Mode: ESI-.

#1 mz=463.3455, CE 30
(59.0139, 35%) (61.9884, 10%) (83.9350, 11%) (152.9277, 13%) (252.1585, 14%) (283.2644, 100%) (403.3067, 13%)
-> Ranked ion formulas (unconfirmed): C25H51O5S- 0.24. The spectrum may be mixed. Retention 24.1 min.

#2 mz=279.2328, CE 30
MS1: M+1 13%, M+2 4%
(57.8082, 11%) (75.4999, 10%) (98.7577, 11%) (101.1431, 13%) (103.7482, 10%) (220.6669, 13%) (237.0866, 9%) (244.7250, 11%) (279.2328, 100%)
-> Ion formula C18H31O2-; adduct and structure open. A better scan would help confirm this. Retention 24.2 min.

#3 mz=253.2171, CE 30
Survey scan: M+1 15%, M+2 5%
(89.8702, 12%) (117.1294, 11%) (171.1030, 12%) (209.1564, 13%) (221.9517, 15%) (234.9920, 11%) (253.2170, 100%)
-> Best ion formula, uncertain: C16H29O2-. Retention 24.2 min.

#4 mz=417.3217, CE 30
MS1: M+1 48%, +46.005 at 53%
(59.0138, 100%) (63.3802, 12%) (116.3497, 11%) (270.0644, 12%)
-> Ion formula C23H45O6-; adduct and structure open. A better scan would help confirm this. Retention 24.2 min.
Peak assignments: 59.0138: C2H3O2-

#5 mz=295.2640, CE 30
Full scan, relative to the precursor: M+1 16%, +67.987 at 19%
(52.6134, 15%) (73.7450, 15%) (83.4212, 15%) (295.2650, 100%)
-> Best ion formula, uncertain: C19H35O2-. A better scan would help confirm this. Retention 24.2 min.

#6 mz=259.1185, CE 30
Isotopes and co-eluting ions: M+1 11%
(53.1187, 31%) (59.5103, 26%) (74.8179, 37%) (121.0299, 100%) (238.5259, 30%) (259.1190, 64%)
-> Ion formula C12H19O6-; adduct and structure open. A better scan would help confirm this. Retention 24.2 min.

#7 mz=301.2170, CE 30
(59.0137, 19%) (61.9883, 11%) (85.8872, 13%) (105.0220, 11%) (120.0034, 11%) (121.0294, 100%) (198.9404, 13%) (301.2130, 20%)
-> Ion formula C20H29O2-; adduct and structure open. A better scan would help confirm this. The spectrum may be mixed. Retention 24.2 min.
Peak assignments: 121.0294: C7H5O2-; 59.0137: C2H3O2-

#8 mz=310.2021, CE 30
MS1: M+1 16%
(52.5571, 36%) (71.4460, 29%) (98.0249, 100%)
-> Ion formula C17H28NO4-; adduct and structure open. A better scan would help confirm this. Retention 24.2 min.
Ranked candidates for C17H29NO4 [M-H]-: N-[(3S)-2,6-dioxooxan-3-yl]dodecanamide, CCCCCCCCCCCC(=O)NC1CCC(=O)OC1=O, p=15%; other, p=85%
Peak assignments: 98.0249: C4H4NO2-

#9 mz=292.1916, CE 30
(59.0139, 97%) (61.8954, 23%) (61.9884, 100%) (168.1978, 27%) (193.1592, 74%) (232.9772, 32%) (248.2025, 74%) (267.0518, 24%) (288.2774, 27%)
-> Best ion formula, uncertain: C17H26NO3-. Another ion of the same compound would help confirm this. The spectrum may be mixed. Retention 24.2 min.
Peak assignments: 248.2025: C16H26NO- (loss of CO2); 193.1592: C13H21O- (loss of C4H5NO2); 59.0139: C2H3O2-

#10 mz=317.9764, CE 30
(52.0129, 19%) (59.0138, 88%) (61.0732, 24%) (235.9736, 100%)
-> Probably not a sample metabolite as such: salt cluster ion, C6H11NO8PNaK-. A better scan would help confirm this. Retention 24.2 min.

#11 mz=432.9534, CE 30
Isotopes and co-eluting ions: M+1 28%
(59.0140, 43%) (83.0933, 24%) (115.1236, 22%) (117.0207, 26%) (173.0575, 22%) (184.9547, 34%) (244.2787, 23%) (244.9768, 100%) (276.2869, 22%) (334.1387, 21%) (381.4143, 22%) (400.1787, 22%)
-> No confident match or formula. Retention 24.2 min.

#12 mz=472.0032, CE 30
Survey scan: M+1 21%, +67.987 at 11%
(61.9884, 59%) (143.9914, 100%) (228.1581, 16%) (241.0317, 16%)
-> Probably not a sample metabolite as such: salt cluster ion, C10H15NO13Na5-. Retention 24.2 min.

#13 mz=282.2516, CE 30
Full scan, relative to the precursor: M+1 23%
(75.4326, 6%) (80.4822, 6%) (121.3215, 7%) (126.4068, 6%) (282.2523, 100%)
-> Best ion formula, uncertain: C18H33O2-. The selected precursor is its M+1 isotope peak. Retention 24.3 min.

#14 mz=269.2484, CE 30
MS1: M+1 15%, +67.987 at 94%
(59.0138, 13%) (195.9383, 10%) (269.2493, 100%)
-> C17H33O2-; most likely C17H34O2 as [M-H]-. No structure assigned. A better scan would help confirm this. Retention 24.3 min.
Peak assignments: 269.2493: precursor; 59.0138: C2H3O2-

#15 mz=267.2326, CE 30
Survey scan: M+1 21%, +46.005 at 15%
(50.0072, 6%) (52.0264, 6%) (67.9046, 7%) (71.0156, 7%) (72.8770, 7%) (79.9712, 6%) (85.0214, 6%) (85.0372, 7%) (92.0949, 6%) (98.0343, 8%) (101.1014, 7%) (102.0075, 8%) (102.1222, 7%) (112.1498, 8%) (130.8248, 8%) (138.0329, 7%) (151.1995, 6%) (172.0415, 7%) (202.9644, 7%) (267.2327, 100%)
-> Best ion formula, uncertain: C17H31O2-. A better scan would help confirm this. Retention 24.3 min.

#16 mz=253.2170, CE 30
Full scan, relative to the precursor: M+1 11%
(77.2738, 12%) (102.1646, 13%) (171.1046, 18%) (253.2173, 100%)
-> Best ion formula, uncertain: C16H29O2-. A better scan would help confirm this. Retention 24.3 min.

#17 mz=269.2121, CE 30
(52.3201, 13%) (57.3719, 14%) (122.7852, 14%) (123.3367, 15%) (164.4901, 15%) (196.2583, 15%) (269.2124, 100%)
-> Best ion formula, uncertain: C16H29O3-. A better scan would help confirm this. The spectrum may be mixed. Retention 24.3 min.

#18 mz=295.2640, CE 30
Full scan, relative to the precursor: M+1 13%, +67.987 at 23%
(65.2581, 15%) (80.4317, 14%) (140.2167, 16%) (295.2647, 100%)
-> Best ion formula, uncertain: C19H35O2-. A better scan would help confirm this. Retention 24.3 min.

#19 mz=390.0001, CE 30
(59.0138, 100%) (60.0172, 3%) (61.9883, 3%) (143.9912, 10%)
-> Probably not a sample metabolite as such: salt cluster ion, C8H12NO11Na4-. The spectrum may be mixed. Retention 24.3 min.

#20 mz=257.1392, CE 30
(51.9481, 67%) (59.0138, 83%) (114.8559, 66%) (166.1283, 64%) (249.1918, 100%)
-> Best ion formula, uncertain: C13H21O5-. A better scan would help confirm this. The spectrum may be mixed. Retention 24.3 min.

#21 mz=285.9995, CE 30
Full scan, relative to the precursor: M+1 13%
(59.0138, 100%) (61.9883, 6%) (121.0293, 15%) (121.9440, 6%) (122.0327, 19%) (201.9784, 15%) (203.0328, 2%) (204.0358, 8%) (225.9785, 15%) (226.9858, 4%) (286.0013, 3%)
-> Ranked ion formulas (unconfirmed): C11H6F2NO4S- 0.14. Neutral losses: C2H4O2 to 225.9785. Retention 24.3 min.

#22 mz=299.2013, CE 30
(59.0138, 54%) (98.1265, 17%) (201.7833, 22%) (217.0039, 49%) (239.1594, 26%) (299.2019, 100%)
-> Best ion formula, uncertain: C20H27O2-. A better scan would help confirm this. The spectrum may be mixed. Retention 24.3 min.

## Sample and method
Organism or sample type: Caenorhabditis elegans
Instrument: Thermo Orbitrap ID-X Tribrid
Preparation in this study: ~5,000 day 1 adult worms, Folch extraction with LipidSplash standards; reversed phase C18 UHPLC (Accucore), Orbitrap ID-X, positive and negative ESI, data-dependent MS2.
Method: negative mode lipidomics, C18
Time: day 1 adult
Material: whole worms (day 1 adults)
Genotype: osm-8(dr170) mutant
Medium: NGM plates with OP50, 51 mM NaCl
Project: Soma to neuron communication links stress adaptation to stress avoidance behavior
